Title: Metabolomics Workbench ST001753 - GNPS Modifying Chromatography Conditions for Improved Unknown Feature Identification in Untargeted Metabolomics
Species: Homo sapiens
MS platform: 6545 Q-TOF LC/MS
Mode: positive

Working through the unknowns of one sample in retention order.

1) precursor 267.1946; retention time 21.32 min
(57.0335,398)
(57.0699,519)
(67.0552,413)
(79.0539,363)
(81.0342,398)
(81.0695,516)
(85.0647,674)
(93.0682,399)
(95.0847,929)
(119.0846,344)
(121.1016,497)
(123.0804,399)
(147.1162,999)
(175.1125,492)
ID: C16H27O3+; most likely C16H26O3 as [M+H]+. No structure assigned.
Peak formulas, by exact mass: m/z 147.1162 C11H15+ | m/z 123.0804 C8H11O+ | m/z 121.1016 C9H13+ | m/z 119.0846 C9H11+ | m/z 95.0847 C7H11+ | m/z 85.0647 C5H9O+ | m/z 81.0695 C6H9+ | m/z 81.0342 C5H5O+ | m/z 79.0539 C6H7+ | m/z 57.0699 C4H9+ | m/z 57.0335 C3H5O+

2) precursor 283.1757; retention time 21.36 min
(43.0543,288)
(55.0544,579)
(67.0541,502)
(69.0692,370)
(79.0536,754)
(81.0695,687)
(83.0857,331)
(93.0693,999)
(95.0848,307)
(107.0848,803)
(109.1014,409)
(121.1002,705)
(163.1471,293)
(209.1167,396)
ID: [M+H]+ of C12H26O7, probably Hexaethylene glycol, OCCOCCOCCOCCOCCOCCO. Likely class: Organooxygen compounds. This scan alone may not settle the call.
Possible structures for C12H26O7 [M+H]+ (probability): Hexaethylene glycol, OCCOCCOCCOCCOCCOCCO: 82% | not listed: 18%
Peak formulas, by exact mass: m/z 121.1002 C9H13+ | m/z 109.1014 C8H13+ | m/z 107.0848 C8H11+ | m/z 95.0848 C7H11+ | m/z 93.0693 C7H9+ | m/z 83.0857 C6H11+ | m/z 81.0695 C6H9+ | m/z 79.0536 C6H7+ | m/z 69.0692 C5H9+ | m/z 67.0541 C5H7+ | m/z 55.0544 C4H7+ | m/z 43.0543 C3H7+

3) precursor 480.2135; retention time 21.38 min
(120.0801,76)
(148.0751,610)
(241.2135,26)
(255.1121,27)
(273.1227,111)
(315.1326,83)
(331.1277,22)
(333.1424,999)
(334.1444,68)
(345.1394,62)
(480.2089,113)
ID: Ion formula probably C26H30N3O6+.
Peak formulas, by exact mass: m/z 480.2089 C26H30N3O6+ precursor | m/z 345.1394 C25H17N2+ | m/z 333.1424 C17H21N2O5+ | m/z 315.1326 C17H19N2O4+ | m/z 273.1227 C15H17N2O3+ | m/z 148.0751 C9H10NO+ | m/z 120.0801 C8H10N+

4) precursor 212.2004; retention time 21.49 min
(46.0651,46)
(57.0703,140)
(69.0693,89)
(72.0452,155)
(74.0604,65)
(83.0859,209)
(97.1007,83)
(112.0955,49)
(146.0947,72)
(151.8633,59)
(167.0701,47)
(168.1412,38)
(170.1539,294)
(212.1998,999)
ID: Tentatively N-Ethyl-4-menthane-3-carboxamide, CCNC(=O)C1CC(C)CCC1C(C)C (C13H25NO, [M+H]+). Likely class: Prenol lipids.
Possible structures for C13H25NO [M+H]+ (probability): N-Ethyl-4-menthane-3-carboxamide, CCNC(=O)C1CC(C)CCC1C(C)C: 58% | not listed: 42%
Peak formulas, by exact mass: m/z 212.1998 C13H26NO+ precursor | m/z 170.1539 C10H20NO+ (C3H6 lost) | m/z 97.1007 C7H13+ | m/z 83.0859 C6H11+ | m/z 74.0604 C3H8NO+ | m/z 72.0452 C3H6NO+ | m/z 69.0693 C5H9+ | m/z 57.0703 C4H9+ | m/z 46.0651 C2H8N+

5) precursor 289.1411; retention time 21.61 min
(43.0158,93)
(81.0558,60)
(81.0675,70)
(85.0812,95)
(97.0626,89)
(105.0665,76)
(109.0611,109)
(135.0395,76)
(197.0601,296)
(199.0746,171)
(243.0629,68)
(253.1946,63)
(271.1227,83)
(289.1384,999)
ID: Ion formula probably C15H22NaO4+.

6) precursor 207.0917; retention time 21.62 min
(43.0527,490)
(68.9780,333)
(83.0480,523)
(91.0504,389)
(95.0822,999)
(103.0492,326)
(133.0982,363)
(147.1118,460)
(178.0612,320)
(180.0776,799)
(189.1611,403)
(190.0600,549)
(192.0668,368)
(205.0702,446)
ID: By mass alone: 147.1118 C6H15N2O2+, 103.0492 C3H7N2O2+.

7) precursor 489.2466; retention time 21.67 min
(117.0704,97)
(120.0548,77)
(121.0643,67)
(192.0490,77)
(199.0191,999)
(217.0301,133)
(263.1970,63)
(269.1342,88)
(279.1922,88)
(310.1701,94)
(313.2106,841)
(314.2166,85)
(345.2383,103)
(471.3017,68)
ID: By mass alone: 120.0548 C6H6N3+, 117.0704 C9H9+.

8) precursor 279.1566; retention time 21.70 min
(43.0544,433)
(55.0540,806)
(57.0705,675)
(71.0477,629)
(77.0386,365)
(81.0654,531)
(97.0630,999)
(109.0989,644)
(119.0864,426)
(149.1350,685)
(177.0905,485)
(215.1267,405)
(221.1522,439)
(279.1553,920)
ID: Ion formula probably C14H24NaO4+.
Peak formulas, by exact mass: m/z 279.1553 C14H24NaO4+ precursor | m/z 215.1267 C11H19O4+ (C3H5Na lost) | m/z 177.0905 C11H13O2+ | m/z 97.0630 C4H10NaO+ | m/z 77.0386 C6H5+ | m/z 57.0705 C4H9+ | m/z 55.0540 C4H7+ | m/z 43.0544 C3H7+

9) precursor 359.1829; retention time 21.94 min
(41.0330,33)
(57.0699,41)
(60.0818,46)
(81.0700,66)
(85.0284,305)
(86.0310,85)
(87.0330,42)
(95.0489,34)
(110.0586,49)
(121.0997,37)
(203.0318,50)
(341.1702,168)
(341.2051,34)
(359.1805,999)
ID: Ion formula probably C19H28NaO5+.
Peak formulas, by exact mass: m/z 359.1805 C19H28NaO5+ precursor | m/z 341.1702 C19H26NaO4+ (H2O lost) | m/z 203.0318 C9H8NaO4+ | m/z 95.0489 C6H7O+ | m/z 85.0284 C4H5O2+ | m/z 81.0700 C6H9+ | m/z 57.0699 C4H9+

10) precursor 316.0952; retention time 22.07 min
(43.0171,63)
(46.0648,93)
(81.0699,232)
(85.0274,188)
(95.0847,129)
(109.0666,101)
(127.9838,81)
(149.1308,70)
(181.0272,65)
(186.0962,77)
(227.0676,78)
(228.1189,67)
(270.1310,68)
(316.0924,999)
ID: By mass alone: 95.0847 C7H11+, 81.0699 C6H9+, 46.0648 C2H8N+, 43.0171 C2H3O+.

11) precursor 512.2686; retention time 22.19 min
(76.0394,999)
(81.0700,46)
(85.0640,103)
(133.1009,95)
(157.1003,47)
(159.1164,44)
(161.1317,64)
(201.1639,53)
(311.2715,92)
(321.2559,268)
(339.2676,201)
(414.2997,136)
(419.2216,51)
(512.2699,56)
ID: C26H42NO7S+; most likely C26H41NO7S as [M+H]+. No structure assigned. Likely class: Steroids and steroid derivatives.
Possible structures (probability): CC(CCC(=O)NCC(=O)O)C1CCC2C3CC=C4CC(OS(=O)(=O)O)CCC4(C)C3CCC12C as [M+H]+: 27% | CC(CCC(=O)NCC(=O)O)C1CCC2C3C(O)CC4CC(OS(=O)(=O)O)CCC4(C)C3CCC12C as [M+H-H2O]+: 5% | not listed: 68%
Peak formulas, by exact mass: m/z 512.2699 C26H42NO7S+ precursor | m/z 419.2216 C24H35O4S+ (C2H7NO3 lost) | m/z 414.2997 C26H40NO3+ (H2O4S lost) | m/z 339.2676 C24H35O+ | m/z 321.2559 C24H33+ | m/z 311.2715 C23H35+ | m/z 201.1639 C15H21+ | m/z 161.1317 C12H17+ | m/z 159.1164 C12H15+ | m/z 157.1003 C12H13+ | m/z 133.1009 C10H13+ | m/z 85.0640 C5H9O+ | m/z 81.0700 C6H9+ | m/z 76.0394 C2H6NO2+

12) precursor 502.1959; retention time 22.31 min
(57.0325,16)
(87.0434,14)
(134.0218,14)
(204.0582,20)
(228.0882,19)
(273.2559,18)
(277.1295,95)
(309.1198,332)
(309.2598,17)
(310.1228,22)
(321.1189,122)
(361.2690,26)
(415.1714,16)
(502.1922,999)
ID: Ion formula probably C26H29N3NaO6+.
Possible structures for C26H29N3O6 [M+Na]+ (probability): C=CC1=C(C)C(=Cc2[nH]c(Cc3[nH]c(C=O)c(C)c3CCC(=O)O)c(CCC(=O)O)c2C)NC1=O: 21% | C=CC1=C(C)C(=O)NC1=Cc1[nH]c(Cc2[nH]c(C=O)c(C)c2CCC(=O)O)c(CCC(=O)O)c1C: 17% | not listed: 62%
Peak formulas, by exact mass: m/z 502.1922 C26H29N3NaO6+ precursor | m/z 321.1189 C17H18N2NaO3+ | m/z 309.1198 C16H18N2NaO3+ | m/z 277.1295 C16H18N2NaO+ | m/z 204.0582 C4H11N3NaO5+ | m/z 134.0218 C5H5NNaO2+ | m/z 87.0434 C4H7O2+ | m/z 57.0325 C3H5O+

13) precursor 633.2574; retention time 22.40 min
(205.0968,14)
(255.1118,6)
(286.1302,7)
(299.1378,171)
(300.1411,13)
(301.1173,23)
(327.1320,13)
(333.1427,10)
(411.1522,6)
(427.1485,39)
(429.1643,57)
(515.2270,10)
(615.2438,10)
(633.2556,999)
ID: Ion formula probably C33H37N4O9+.
Peak formulas, by exact mass: m/z 633.2556 C33H37N4O9+ precursor | m/z 615.2438 C33H35N4O8+ (H2O lost) | m/z 429.1643 C22H25N2O7+ | m/z 427.1485 C22H23N2O7+ | m/z 333.1427 C17H21N2O5+ | m/z 327.1320 C18H19N2O4+ | m/z 301.1173 C16H17N2O4+ | m/z 299.1378 C17H19N2O3+ | m/z 205.0968 C11H13N2O2+

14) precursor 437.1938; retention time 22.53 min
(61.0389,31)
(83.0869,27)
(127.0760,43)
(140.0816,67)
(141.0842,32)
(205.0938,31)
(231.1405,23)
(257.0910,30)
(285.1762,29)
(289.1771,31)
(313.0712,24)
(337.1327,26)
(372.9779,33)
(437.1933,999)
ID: By mass alone: 127.0760 C7H11O2+.

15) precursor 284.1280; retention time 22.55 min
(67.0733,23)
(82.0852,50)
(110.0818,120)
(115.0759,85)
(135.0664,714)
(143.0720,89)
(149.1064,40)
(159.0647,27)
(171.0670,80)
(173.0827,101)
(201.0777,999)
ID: Ion formula probably C17H18NO3+.
Possible structures for C17H17NO3 [M+H]+ (probability): N-(5-phenoxy-2-prop-2-enoxyphenyl)acetamide, C=CCOc1ccc(Oc2ccccc2)cc1NC(C)=O: 10% | not listed: 90%
Peak formulas, by exact mass: m/z 201.0777 C12H11NO2+• | m/z 173.0827 C11H11NO+• | m/z 115.0759 C6H11O2+

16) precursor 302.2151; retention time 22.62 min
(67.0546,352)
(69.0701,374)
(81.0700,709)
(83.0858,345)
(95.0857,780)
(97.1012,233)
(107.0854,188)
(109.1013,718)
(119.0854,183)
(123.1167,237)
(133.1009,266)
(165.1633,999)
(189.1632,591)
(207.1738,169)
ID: Ion formula probably C16H32NO2S+.
Peak formulas, by exact mass: m/z 207.1738 C14H23O+ (C2H9NOS lost) | m/z 189.1632 C14H21+ | m/z 165.1633 C12H21+ | m/z 133.1009 C10H13+ | m/z 123.1167 C9H15+ | m/z 119.0854 C9H11+ | m/z 109.1013 C8H13+ | m/z 107.0854 C8H11+ | m/z 97.1012 C7H13+ | m/z 95.0857 C7H11+ | m/z 83.0858 C6H11+ | m/z 81.0700 C6H9+ | m/z 69.0701 C5H9+ | m/z 67.0546 C5H7+

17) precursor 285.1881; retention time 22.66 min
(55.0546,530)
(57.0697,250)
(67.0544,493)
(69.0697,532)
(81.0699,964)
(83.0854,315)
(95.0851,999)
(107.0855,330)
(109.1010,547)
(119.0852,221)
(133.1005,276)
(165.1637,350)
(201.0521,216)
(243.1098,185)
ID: Ion formula probably C16H29O2S+. This ion alone may not settle the call.
Peak formulas, by exact mass: m/z 165.1637 C12H21+ | m/z 133.1005 C10H13+ | m/z 119.0852 C9H11+ | m/z 109.1010 C8H13+ | m/z 107.0855 C8H11+ | m/z 95.0851 C7H11+ | m/z 83.0854 C6H11+ | m/z 81.0699 C6H9+ | m/z 69.0697 C5H9+ | m/z 67.0544 C5H7+ | m/z 57.0697 C4H9+ | m/z 55.0546 C4H7+

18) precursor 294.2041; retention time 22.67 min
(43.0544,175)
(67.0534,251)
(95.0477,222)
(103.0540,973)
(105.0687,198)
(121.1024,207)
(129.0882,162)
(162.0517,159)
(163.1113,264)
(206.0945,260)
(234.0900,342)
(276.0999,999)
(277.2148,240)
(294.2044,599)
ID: By mass alone: 67.0534 C5H7+, 43.0544 C3H7+.

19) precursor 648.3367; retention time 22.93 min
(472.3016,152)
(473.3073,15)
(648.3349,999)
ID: C32H51NNaO11+; most likely C32H51NO11 as [M+Na]+. No structure assigned. Likely class: Steroids and steroid derivatives.
Possible structures for C32H51NO11 [M+Na]+ (probability): Glycochenodeoxycholic acid 3-glucuronide, CC(CCC(=O)NCC(=O)O)C1CCC2C3C(O)CC4CC(OC5OC(C(=O)O)C(O)C(O)C5O)CCC4(C)C3CCC12C: 14% | CC(CCC(=O)NCC(=O)O)C1CCC2C3CCC4CC(OC5OC(C(=O)O)C(O)C(O)C5O)CCC4(C)C3CC(O)C12C (in silico): 10% | not listed: 76%
Peak formulas, by exact mass: m/z 648.3349 C32H51NNaO11+ precursor | m/z 472.3016 C26H43NNaO5+

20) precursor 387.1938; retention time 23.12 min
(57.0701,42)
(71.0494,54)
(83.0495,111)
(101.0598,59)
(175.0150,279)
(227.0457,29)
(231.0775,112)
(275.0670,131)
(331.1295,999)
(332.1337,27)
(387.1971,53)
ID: Ion formula probably C21H27N2O5+.
Peak formulas, by exact mass: m/z 331.1295 C17H19N2O5+ (C4H8 lost) | m/z 275.0670 C13H11N2O5+ | m/z 101.0598 C5H9O2+ | m/z 83.0495 C5H7O+ | m/z 71.0494 C4H7O+ | m/z 57.0701 C4H9+

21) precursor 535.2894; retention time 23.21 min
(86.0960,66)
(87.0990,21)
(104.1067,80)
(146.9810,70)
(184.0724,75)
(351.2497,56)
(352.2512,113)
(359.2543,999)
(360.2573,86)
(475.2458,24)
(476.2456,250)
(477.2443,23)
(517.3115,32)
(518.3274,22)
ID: C27H44NaO9+; most likely C27H44O9 as [M+Na]+. No structure assigned.
Peak formulas, by exact mass: m/z 359.2543 C21H36NaO3+ | m/z 351.2497 C19H36NaO4+

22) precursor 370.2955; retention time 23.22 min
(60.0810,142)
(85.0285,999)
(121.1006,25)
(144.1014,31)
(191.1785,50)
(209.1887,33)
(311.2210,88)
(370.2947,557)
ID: C21H40NO4+; most likely C21H40NO4 as [M]+. No structure assigned. Likely class: Fatty Acyls.
Peak formulas, by exact mass: m/z 370.2947 C21H40NO4+ precursor | m/z 311.2210 C18H31O4+ (C3H9N lost) | m/z 191.1785 C14H23+ | m/z 85.0285 C4H5O2+ | m/z 60.0810 C3H10N+

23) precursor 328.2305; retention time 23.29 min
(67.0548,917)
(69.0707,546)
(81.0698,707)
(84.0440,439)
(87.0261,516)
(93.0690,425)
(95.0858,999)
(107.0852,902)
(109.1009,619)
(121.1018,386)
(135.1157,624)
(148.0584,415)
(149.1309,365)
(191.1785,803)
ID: Ion formula probably C18H34NO2S+.
Peak formulas, by exact mass: m/z 191.1785 C14H23+ | m/z 135.1157 C10H15+ | m/z 121.1018 C9H13+ | m/z 109.1009 C8H13+ | m/z 107.0852 C8H11+ | m/z 95.0858 C7H11+ | m/z 93.0690 C7H9+ | m/z 87.0261 C4H7S+ | m/z 84.0440 C4H6NO+ | m/z 81.0698 C6H9+ | m/z 69.0707 C5H9+ | m/z 67.0548 C5H7+

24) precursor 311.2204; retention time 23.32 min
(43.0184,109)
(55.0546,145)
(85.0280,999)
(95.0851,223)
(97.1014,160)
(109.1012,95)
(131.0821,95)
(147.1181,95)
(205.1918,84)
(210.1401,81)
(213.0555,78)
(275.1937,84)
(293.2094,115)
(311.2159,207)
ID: Ranked ion formulas (unconfirmed): C18H31O4+ (score 0.83, explains 56%). Under C18H31O4+: fragments: 293.2094 C18H29O3+, 109.1012 C8H13+, 97.1014 C7H13+, 95.0851 C7H11+, 85.0280 C4H5O2+, 55.0546 C4H7+, 43.0184 C2H3O+. Mass differences fit H2O to 293.2094.

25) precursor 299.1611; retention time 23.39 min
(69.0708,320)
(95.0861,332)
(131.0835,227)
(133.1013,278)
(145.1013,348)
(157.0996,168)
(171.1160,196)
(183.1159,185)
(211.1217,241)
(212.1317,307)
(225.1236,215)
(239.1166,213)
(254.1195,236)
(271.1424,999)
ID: By mass alone: 171.1160 C13H15+, 145.1013 C11H13+, 133.1013 C10H13+, 95.0861 C7H11+.

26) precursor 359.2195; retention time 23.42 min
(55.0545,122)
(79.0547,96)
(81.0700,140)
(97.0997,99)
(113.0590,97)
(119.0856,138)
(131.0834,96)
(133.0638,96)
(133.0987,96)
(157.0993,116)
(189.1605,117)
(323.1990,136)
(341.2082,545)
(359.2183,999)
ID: Ion formula probably C20H32NaO4+.
Possible structures for C20H32O4 [M+Na]+ (probability): Prostaglandin A1, CCCCCC(O)C=CC1C=CC(=O)C1CCCCCCC(=O)O: 28% | not listed: 72%
Peak formulas, by exact mass: m/z 359.2183 C20H32NaO4+ precursor | m/z 341.2082 C20H30NaO3+ (H2O lost) | m/z 133.0638 C9H9O+ | m/z 119.0856 C9H11+ | m/z 113.0590 C6H9O2+ | m/z 81.0700 C6H9+ | m/z 79.0547 C6H7+ | m/z 55.0545 C4H7+

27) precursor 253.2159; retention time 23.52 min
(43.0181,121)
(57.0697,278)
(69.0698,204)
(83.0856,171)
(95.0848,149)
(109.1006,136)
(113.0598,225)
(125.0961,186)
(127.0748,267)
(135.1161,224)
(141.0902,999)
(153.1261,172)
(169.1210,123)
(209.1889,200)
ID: C16H29O2+; most likely C16H28O2 as [M+H]+. No structure assigned.
Peak formulas, by exact mass: m/z 209.1889 C14H25O+ (C2H4O lost) | m/z 169.1210 C10H17O2+ (C6H12 lost) | m/z 153.1261 C10H17O+ | m/z 141.0902 C8H13O2+ | m/z 135.1161 C10H15+ | m/z 127.0748 C7H11O2+ | m/z 125.0961 C8H13O+ | m/z 113.0598 C6H9O2+ | m/z 109.1006 C8H13+ | m/z 95.0848 C7H11+ | m/z 83.0856 C6H11+ | m/z 69.0698 C5H9+ | m/z 57.0697 C4H9+ | m/z 43.0181 C2H3O+

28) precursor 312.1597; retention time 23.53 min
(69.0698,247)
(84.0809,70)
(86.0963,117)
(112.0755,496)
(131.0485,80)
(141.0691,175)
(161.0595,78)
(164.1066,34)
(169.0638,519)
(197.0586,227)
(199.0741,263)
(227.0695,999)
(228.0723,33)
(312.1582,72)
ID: [M+H]+ of C19H21NO3, probably Piperettine, O=C(C=CC=CC=Cc1ccc2c(c1)OCO2)N1CCCCC1. Likely class: Benzodioxoles.
Possible structures for C19H21NO3 [M+H]+ (probability): Piperettine, O=C(C=CC=CC=Cc1ccc2c(c1)OCO2)N1CCCCC1: 72% | not listed: 28%
Peak formulas, by exact mass: m/z 312.1582 C19H22NO3+ precursor | m/z 227.0695 C14H11O3+ (piece *C(=O)C=CC=CC=Cc1ccc2c(c1)OCO2) | m/z 199.0741 C13H11O2+ (piece *C=CC=CC=Cc1ccc2c(c1)OCO2) | m/z 197.0586 C13H9O2+ | m/z 169.0638 C12H9O+ | m/z 161.0595 C10H9O2+ | m/z 141.0691 C11H9+ | m/z 131.0485 C9H7O+ | m/z 112.0755 C6H10NO+ (piece *C(=O)N1CCCCC1) | m/z 86.0963 C5H12N+ (piece *N1CCCCC1) | m/z 84.0809 C5H10N+ tetrahydropyridinium (piperidine type) | m/z 69.0698 C5H9+

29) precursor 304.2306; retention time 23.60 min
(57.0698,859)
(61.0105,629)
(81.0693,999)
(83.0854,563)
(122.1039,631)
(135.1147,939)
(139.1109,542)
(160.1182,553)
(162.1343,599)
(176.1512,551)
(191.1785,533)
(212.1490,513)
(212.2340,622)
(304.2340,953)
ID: By mass alone: 83.0854 C6H11+, 81.0693 C6H9+, 57.0698 C4H9+.
